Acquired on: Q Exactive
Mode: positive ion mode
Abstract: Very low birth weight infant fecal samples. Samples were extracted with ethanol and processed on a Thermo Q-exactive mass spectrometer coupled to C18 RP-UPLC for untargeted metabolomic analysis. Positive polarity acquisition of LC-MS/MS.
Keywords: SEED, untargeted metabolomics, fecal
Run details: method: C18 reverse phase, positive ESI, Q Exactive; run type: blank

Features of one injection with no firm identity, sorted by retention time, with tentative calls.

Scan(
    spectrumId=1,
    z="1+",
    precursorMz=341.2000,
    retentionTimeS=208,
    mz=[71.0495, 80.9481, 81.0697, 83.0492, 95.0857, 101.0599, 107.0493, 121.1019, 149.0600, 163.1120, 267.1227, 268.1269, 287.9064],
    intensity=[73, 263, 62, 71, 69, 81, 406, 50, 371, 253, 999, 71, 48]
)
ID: Low-mass fragments fit 121.1019 C9H13+, 95.0857 C7H11+, 81.0697 C6H9+, 71.0495 C4H7O+.

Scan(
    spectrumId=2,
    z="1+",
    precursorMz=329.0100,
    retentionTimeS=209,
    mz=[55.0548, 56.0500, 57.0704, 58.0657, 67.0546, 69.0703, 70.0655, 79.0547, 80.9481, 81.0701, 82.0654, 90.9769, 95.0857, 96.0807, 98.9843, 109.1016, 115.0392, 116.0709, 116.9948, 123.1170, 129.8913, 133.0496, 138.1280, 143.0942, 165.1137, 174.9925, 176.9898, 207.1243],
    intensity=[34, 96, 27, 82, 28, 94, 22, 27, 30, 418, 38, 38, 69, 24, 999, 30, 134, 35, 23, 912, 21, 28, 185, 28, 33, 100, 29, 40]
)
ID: Low-mass fragments fit 123.1170 C9H15+, 115.0392 C5H7O3+, 95.0857 C7H11+, 81.0701 C6H9+, 69.0703 C5H9+, 58.0657 C3H8N+, 56.0500 C3H6N+.

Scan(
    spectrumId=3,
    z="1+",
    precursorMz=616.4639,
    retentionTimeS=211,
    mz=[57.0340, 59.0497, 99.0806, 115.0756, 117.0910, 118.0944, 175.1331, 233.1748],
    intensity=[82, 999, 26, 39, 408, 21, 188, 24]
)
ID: [M+NH4]+ of C30H62O11, probably PPG (10), CC(O)COC(C)COC(C)COC(C)COC(C)COC(C)COC(C)COC(C)COC(C)COC(C)CO. Class: Organooxygen compounds. Confidence 0.81.
Candidates for C30H62O11 [M+NH4]+, with the chance of each: 81% PPG (10), CC(O)COC(C)COC(C)COC(C)COC(C)COC(C)COC(C)COC(C)COC(C)COC(C)CO; 6% CC(O)COC(C)COC(C)COC(C)COC(C)COCC(C)OCC(C)OCC(C)OCC(C)OCC(C)O; 13% something else
Annotated peaks: m/z 57.0340 C3H5O+; m/z 59.0497 C3H7O+; m/z 117.0910 C6H13O2+; m/z 175.1331 C9H19O3+

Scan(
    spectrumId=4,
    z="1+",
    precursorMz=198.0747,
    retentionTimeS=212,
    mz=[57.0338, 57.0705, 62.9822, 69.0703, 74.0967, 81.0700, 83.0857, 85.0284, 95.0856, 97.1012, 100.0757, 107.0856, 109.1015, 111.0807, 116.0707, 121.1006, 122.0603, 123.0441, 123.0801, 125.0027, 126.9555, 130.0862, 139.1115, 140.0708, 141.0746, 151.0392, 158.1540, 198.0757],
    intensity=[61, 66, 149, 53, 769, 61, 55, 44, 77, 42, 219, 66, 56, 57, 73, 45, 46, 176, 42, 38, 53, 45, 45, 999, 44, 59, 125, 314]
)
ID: Low-mass fragments fit 116.0707 C5H10NO2+, 95.0856 C7H11+, 83.0857 C6H11+, 81.0700 C6H9+, 74.0967 C4H12N+, 69.0703 C5H9+, 57.0705 C4H9+, 57.0338 C3H5O+.

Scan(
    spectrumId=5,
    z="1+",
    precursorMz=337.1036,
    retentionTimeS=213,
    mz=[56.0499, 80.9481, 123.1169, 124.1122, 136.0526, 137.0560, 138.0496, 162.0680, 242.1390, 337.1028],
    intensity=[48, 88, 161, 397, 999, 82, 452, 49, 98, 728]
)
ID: Low-mass fragments fit 124.1122 C8H14N+, 123.1169 C9H15+. Candidate ion formulas, none certain: C16H21N2O2S2+ (76% of fragment height).

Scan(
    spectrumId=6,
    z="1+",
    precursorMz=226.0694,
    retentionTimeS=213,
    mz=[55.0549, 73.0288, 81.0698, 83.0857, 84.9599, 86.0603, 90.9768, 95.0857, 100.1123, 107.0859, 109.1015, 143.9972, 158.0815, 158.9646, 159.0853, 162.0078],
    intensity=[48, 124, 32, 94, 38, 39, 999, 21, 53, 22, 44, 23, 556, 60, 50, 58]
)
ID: Tentative composition C8H13NNaO5+. Another ion of the same compound would help confirm this. Some main peaks are unassigned, so the spectrum may be mixed.

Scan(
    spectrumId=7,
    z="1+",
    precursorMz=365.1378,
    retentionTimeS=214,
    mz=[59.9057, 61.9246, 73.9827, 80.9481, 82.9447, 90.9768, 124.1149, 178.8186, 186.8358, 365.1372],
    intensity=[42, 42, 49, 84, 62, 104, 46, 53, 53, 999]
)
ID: Tentative composition C20H22NaO5+. This scan alone may not settle the call.

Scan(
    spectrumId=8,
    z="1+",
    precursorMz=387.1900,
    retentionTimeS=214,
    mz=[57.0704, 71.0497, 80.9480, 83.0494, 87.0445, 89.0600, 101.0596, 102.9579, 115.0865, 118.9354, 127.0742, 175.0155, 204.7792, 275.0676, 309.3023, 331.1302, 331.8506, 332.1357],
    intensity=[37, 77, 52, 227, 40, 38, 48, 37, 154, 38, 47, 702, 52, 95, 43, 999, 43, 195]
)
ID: Tentative composition C21H27N2O5+. This scan alone may not settle the call. Confidence 0.71.
Annotated peaks: m/z 71.0497 C4H7O+; m/z 83.0494 C5H7O+; m/z 101.0596 C5H9O2+; m/z 115.0865 C5H11N2O+; m/z 275.0676 C13H11N2O5+; m/z 331.1302 C17H19N2O5+

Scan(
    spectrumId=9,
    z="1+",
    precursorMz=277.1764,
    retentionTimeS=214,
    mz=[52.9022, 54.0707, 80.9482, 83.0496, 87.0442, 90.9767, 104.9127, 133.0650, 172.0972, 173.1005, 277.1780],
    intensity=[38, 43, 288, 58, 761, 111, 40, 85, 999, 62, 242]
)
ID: Tentative composition C12H25N2O5+. This scan alone may not settle the call. Confidence 0.86.
Annotated peaks: m/z 83.0496 C5H7O+; m/z 87.0442 C4H7O2+; m/z 133.0650 C9H9O+; m/z 172.0972 C8H14NO3+; m/z 277.1780 C12H25N2O5+ (precursor)

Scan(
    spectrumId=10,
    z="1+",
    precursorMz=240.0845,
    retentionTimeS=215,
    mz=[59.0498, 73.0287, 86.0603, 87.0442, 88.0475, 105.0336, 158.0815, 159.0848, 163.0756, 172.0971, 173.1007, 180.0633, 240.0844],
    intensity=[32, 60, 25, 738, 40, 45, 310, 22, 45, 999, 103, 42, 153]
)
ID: Likely formula C9H15NO5 ([M+Na]+, ion C9H15NNaO5+). Another ion of the same compound would help confirm this. Confidence 0.77.
Annotated peaks: m/z 73.0287 C3H5O2+; m/z 87.0442 C4H7O2+; m/z 105.0336 C7H5O+; m/z 158.0815 C7H12NO3+; m/z 172.0971 C8H14NO3+; m/z 180.0633 C7H11NNaO3+; m/z 240.0844 C9H15NNaO5+ (precursor)

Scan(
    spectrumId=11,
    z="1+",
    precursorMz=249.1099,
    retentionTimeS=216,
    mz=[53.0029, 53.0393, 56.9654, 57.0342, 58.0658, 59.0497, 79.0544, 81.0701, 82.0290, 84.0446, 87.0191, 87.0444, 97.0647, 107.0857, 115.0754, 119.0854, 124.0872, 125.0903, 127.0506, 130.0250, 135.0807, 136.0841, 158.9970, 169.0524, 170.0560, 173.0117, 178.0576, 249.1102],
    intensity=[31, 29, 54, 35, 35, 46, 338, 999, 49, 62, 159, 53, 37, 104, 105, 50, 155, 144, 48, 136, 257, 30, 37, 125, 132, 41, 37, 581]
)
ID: Tentative composition C12H18NaO4+. Confidence 0.56.
Annotated peaks: m/z 59.0497 C3H7O+; m/z 79.0544 C6H7+; m/z 81.0701 C6H9+; m/z 87.0444 C4H7O2+; m/z 107.0857 C8H11+; m/z 115.0754 C6H11O2+; m/z 119.0854 C9H11+; m/z 135.0807 C9H11O+; m/z 249.1102 C12H18NaO4+ (precursor)

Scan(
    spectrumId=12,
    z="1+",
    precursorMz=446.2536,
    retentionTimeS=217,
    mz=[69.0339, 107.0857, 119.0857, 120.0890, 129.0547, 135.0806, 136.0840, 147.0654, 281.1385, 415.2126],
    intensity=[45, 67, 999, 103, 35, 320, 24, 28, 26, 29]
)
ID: Likely formula C25H32O6 ([M+NH4]+, ion C25H36NO6+). Confidence 0.90.
Candidates for C25H32O6 [M+NH4]+, with the chance of each: 13% Cc1ccc(C2OC(C(O)CO)C3OC(c4ccc(C)c(C)c4)OC(C)C3O2)cc1C; 9% Cc1ccc(C2OC3COC(c4ccc(C(C)C)cc4)OC3C(C(O)CO)O2)cc1C; 5% Cc1ccc(C2OCC3OC(c4ccc(C(C)C)cc4)OC(C(O)CO)C3O2)cc1C; 73% something else
Annotated peaks: m/z 69.0339 C4H5O+; m/z 107.0857 C8H11+; m/z 119.0857 C9H11+; m/z 135.0806 C9H11O+

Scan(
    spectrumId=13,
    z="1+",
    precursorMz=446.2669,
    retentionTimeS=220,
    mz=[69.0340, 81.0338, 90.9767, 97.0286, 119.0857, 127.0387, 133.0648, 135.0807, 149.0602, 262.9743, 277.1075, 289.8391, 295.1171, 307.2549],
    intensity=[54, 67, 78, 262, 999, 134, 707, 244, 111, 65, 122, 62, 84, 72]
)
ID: Low-mass fragments fit 119.0857 C9H11+, 97.0286 C5H5O2+, 81.0338 C5H5O+, 69.0340 C4H5O+. Candidate ion formulas, none certain: C22H41NO6P+ (86% of fragment height).

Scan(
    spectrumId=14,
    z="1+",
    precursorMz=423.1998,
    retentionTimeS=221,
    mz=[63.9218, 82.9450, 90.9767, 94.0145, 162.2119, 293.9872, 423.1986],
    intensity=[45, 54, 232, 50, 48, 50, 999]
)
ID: Tentative composition C20H32NaO8+. Another ion of the same compound would help confirm this.

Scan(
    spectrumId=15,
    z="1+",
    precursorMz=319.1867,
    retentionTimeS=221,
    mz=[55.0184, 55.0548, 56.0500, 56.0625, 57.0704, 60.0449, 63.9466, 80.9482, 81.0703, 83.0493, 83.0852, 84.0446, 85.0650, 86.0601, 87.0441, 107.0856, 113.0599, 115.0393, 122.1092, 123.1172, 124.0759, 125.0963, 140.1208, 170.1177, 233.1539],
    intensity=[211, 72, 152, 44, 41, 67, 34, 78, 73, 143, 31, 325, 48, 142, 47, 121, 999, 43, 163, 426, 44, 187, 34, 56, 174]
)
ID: Low-mass fragments fit 123.1172 C9H15+, 107.0856 C8H11+, 86.0601 C4H8NO+, 84.0446 C4H6NO+, 81.0703 C6H9+, 60.0449 C2H6NO+, 56.0500 C3H6N+, 55.0548 C4H7+, 55.0184 C3H3O+. Often a marker: 84.0446 (glutamate or glutamine fragment); isomers are possible. Candidate ion formulas, none certain: C14H27N2O6+ (91% of fragment height).
